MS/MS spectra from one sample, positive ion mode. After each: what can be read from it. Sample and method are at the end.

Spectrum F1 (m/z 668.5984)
    ion 300.292: 128
    ion 553.459: 2852 (C35H62NaO3+)
    ion 576.534: 3904
    ion 589.456: 678
    ion 589.531: 3660
    ion 632.633: 165
    ion 650.533: 250
    ion 650.636: 520
    ion 668.594: 10000 (precursor)
Annotation?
Likely formula C42H79NO3 ([M+Na]+, ion C42H79NNaO3+). A better scan would help confirm this. Eluted at 493 s.

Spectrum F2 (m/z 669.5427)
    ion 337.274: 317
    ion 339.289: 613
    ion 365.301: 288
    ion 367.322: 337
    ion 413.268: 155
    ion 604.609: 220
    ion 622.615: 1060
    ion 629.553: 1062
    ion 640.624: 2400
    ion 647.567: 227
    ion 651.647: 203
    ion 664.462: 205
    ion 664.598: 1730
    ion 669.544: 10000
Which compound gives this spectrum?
Best ion formula, uncertain: C41H74NaO5+. Eluted at 496 s.

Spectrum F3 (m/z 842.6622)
    ion 184.073: 2018 (C5H15NO4P+)
    ion 669.618: 1914 (C45H81O3+)
    ion 751.530: 96
    ion 784.589: 123
    ion 810.612: 4521 (C47H87O8P+•)
    ion 842.665: 10000 (precursor)
Annotation?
Likely formula C48H92NO8P ([M+H]+, ion C48H93NO8P+). Eluted at 497 s.

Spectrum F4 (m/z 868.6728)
    ion 184.073: 2502 (C5H15NO4P+)
    ion 669.619: 232
    ion 810.606: 1110
    ion 842.664: 8271 (C48H93NO8P+ (C2H2 lost))
    ion 868.679: 10000 (precursor)
What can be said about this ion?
Best ion formula, uncertain: C50H95NO8P+. This ion alone may not settle the call. Eluted at 497 s.

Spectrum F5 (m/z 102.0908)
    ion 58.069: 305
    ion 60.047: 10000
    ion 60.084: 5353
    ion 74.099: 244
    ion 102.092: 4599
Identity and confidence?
Best ion formula, uncertain: C5H12NO+. Eluted at 505 s.

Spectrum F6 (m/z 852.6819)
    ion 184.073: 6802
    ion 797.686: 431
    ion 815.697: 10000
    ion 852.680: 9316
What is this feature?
Best ion formula, uncertain: C50H95NO7P+. Eluted at 507 s.

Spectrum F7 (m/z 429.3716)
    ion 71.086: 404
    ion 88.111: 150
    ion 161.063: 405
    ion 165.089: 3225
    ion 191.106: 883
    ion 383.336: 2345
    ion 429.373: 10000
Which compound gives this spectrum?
Composition C29H49O2+; not identified further. A better scan would help confirm this. Eluted at 510 s.

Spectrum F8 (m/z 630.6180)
    ion 250.253: 188
    ion 252.268: 743 (C17H34N+)
    ion 264.268: 8662 (C18H34N+)
    ion 282.277: 1307 (C18H36NO+)
    ion 574.599: 182
    ion 586.590: 820 (C40H76NO+ (C2H4O lost))
    ion 600.606: 194
    ion 604.602: 7168 (C40H78NO2+ (C2H2 lost))
    ion 612.606: 708 (C42H78NO+ (H2O lost))
    ion 622.612: 1229
    ion 630.618: 10000 (precursor)
What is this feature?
Best ion formula, uncertain: C42H80NO2+. Class: Sphingolipids. A better scan would help confirm this. Eluted at 511 s.

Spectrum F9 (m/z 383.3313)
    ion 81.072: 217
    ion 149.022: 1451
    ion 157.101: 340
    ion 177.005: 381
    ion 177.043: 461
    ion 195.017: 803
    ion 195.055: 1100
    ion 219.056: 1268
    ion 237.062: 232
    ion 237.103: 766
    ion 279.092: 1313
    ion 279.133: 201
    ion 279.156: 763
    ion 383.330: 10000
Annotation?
Best ion formula, uncertain: C27H43O+. The call may need more than this one scan. Eluted at 516 s.

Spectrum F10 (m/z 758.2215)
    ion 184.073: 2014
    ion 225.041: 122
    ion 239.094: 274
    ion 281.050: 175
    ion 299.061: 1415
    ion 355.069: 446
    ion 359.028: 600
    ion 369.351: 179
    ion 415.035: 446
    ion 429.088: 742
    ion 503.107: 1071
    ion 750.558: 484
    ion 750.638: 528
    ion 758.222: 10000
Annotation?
Reads as siloxane background ion. Eluted at 517 s.

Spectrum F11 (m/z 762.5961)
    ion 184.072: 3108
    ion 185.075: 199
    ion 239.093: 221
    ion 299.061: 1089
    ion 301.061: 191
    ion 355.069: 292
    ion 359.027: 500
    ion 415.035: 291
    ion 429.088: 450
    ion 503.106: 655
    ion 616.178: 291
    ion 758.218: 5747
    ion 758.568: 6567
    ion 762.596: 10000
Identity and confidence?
Best ion formula, uncertain: C42H85NO8P+. A better scan would help confirm this. Eluted at 517 s.

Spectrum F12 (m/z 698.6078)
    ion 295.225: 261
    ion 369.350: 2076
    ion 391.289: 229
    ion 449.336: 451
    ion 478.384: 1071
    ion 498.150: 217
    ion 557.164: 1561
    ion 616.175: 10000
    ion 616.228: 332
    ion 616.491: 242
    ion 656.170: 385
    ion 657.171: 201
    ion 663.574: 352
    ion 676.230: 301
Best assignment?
Best ion formula, uncertain: C45H80NO4+. Much of the strong signal is not assigned to this ion. Eluted at 519 s.

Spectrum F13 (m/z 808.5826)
    ion 184.073: 1383
    ion 599.499: 149
    ion 603.532: 125
    ion 625.516: 519
    ion 723.495: 158
    ion 749.509: 627 (C41H75NaO8P+ (C3H9N lost))
    ion 782.568: 5068
    ion 808.585: 10000 (precursor)
What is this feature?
Likely the lipid PC 36:2 (C44H84NO8P, [M+Na]+). Eluted at 522 s.

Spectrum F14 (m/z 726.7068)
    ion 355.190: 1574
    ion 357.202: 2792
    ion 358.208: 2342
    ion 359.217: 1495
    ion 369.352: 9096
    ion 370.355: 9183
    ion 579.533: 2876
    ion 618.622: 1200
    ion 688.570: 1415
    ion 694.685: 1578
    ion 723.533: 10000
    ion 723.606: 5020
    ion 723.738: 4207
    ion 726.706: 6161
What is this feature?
Best ion formula, uncertain: C49H92NO2+. A better scan would help confirm this. Eluted at 528 s.

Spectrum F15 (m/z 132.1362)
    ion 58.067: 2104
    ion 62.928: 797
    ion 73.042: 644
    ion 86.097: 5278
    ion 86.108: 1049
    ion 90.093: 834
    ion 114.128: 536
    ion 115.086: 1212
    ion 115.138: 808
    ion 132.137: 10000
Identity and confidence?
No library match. No confident formula. Fragments with one fitting formula: 114.128 C7H16N+, 86.097 C5H12N+. Possible markers: 86.097 (leucine or isoleucine immonium). Eluted at 528 s.

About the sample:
Source: Mus musculus
Time: 10 months
Material: plasma
Treatment: maternal Mediterranean high-fat diet, no BPA
Dataset: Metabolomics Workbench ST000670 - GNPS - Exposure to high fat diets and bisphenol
